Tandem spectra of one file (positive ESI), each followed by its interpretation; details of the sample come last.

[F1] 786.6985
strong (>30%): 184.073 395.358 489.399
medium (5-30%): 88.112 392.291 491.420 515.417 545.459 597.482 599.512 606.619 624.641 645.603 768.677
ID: Precursor loses C6H10O5 to 624.641. Small ions: 88.112 C5H14N+. Formula: undetermined. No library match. RT = 544 s

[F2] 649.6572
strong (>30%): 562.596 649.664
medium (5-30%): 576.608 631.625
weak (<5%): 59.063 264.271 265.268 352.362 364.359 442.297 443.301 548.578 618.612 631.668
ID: Likely inorganic or metal-containing ion. RT = 549 s

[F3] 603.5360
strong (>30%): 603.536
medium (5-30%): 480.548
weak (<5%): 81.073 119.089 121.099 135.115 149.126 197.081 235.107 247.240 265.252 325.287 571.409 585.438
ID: Tentative composition C39H71O4+. The call may need more than this one scan. RT = 568 s

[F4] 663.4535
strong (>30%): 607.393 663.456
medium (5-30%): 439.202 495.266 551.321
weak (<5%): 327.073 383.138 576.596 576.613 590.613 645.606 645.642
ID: Tentative composition C42H64O4P+. The call may need more than this one scan. RT = 569 s.
Peak assignments: m/z 439.202 C26H32O4P+; m/z 495.266 C30H40O4P+; m/z 607.393 C38H56O4P+ (C4H8 lost); m/z 663.456 precursor
Structure candidates for C42H63O4P [M+H]+, most likely first: Tris(2,4-di-tert-butylphenyl)phosphate, CC(C)(C)c1ccc(OP(=O)(Oc2ccc(C(C)(C)C)cc2C(C)(C)C)Oc2ccc(C(C)(C)C)cc2C(C)(C)C)c(C(C)(C)C)c1 20%; something else 80%

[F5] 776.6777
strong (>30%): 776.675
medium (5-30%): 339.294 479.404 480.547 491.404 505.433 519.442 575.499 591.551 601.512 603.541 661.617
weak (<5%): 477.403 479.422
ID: Tentative composition C48H90NO6+. RT = 569 s.
Peak assignments: m/z 339.294 C24H37N+•; m/z 519.442 C33H59O4+; m/z 661.617 C46H79NO+•; m/z 776.675 precursor

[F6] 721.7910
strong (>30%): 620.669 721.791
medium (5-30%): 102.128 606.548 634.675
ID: Small ions: 102.128 C6H16N+. Candidate ion formulas, none certain: C48H101N2O+, score 0.25. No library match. RT = 597 s

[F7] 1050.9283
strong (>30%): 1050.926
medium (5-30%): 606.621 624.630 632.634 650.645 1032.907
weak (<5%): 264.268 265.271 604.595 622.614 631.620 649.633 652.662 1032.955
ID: Ion C64H124NO9+, likely [M+H]+ of C64H123NO9; structure open. This scan alone may not settle the call. RT = 598 s.
Peak assignments: m/z 264.268 C18H34N+; m/z 606.621 C40H80NO2+; m/z 622.614 C40H80NO3+; m/z 624.630 C40H82NO3+; m/z 632.634 C42H82NO2+; m/z 650.645 C42H84NO3+; m/z 652.662 C42H86NO3+; m/z 1050.926 precursor
Structure candidates for C64H123NO9 [M+H]+, most likely first: CCCCCCCCCCCCCC=CC(O)C(COC1OC(CO)C(O)C(O)C1OC(=O)CCCCCCCCCCCCCCC)NC(=O)CCCCCCCCCCCCCCCCCCCCCCC (in silico) 14%; CCCCCCCCCCCCCC=CC(O)C(COC1OC(COC(=O)CCCCCCCCCCCCCCC)C(O)C(O)C1O)NC(=O)CCCCCCCCCCCCCCCCCCCCCCC (in silico) 5%; something else 81%

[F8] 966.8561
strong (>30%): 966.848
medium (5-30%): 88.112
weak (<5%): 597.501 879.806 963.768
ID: Tentative composition C62H112NO6+. This scan alone may not settle the call. RT = 605 s.
Peak assignments: m/z 879.806 C58H105NO4+•; m/z 966.848 precursor

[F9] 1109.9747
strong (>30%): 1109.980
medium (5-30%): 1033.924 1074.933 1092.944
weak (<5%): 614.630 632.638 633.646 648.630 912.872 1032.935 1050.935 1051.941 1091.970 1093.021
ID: Precursor loses NH3 to 1092.944, H2O + NH3 to 1074.933. Formula: undetermined. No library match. RT = 606 s

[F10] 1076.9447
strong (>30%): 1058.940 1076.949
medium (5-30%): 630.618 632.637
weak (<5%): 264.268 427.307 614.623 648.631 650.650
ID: Composition C66H126NO9+; not identified further. RT = 611 s

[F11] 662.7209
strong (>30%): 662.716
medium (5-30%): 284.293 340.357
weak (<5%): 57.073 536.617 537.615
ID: Tentative composition C45H92NO+. RT = 622 s.
Peak assignments: m/z 284.293 C18H38NO+; m/z 340.357 C22H46NO+; m/z 662.716 precursor
Structure candidates for C45H91NO [M+H]+, most likely first: CCCCCCCCCCCCCCCCCCCCCCCNC(=O)CCCCCCCCCCCCCCCCCCCCC (in silico) 17%; something else 83%

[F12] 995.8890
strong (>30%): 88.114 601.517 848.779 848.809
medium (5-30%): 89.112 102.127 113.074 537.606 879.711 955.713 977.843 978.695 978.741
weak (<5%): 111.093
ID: Tentative composition C64H116NO6+. The selected precursor is its M+1 isotope peak. RT = 624 s

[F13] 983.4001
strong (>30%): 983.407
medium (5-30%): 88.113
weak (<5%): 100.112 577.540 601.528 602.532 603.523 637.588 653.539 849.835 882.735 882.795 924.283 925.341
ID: Small ions: 100.112 C6H14N+, 88.113 C5H14N+. Formula: undetermined. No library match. RT = 628 s

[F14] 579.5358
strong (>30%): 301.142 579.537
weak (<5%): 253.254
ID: Candidate ion formulas, none certain: C37H71O4+, score 0.68. If right, neutral C37H70O4, [M+H]+. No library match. RT = 655 s

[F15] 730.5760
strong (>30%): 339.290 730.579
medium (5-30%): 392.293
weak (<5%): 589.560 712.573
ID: Formula: undetermined. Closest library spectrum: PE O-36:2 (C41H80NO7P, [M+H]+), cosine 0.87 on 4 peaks; too weak to name it. RT = 655 s

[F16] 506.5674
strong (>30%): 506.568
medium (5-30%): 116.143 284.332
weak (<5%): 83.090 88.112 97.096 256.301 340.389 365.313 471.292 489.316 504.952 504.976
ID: Tentative composition C35H72N+. RT = 661 s.
Peak assignments: m/z 88.112 C5H14N+; m/z 116.143 C7H18N+; m/z 256.301 C17H38N+; m/z 284.332 C19H42N+; m/z 506.568 precursor

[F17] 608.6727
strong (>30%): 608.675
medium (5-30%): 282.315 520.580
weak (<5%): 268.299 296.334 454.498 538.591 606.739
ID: Candidate ion formulas, none certain: C41H86NO+, score 0.90. Under C41H86NO+: fragment formulas: 538.591 C36H76NO+, 520.580 C36H74N+, 282.315 C19H40N+, 268.299 C18H38N+. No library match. RT = 697 s

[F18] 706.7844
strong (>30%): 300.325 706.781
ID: Candidate ion formulas, none certain: C48H100NO+, score 0.33. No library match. RT = 724 s

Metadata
Source: Mus musculus
Study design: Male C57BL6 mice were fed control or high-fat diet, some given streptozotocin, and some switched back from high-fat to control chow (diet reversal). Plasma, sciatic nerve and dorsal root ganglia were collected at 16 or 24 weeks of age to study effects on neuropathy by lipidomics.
Sample: treatment: high-fat diet plus streptozotocin; strain: C57BL/6; time: 16 weeks of age; material: dorsal root ganglia
Dataset: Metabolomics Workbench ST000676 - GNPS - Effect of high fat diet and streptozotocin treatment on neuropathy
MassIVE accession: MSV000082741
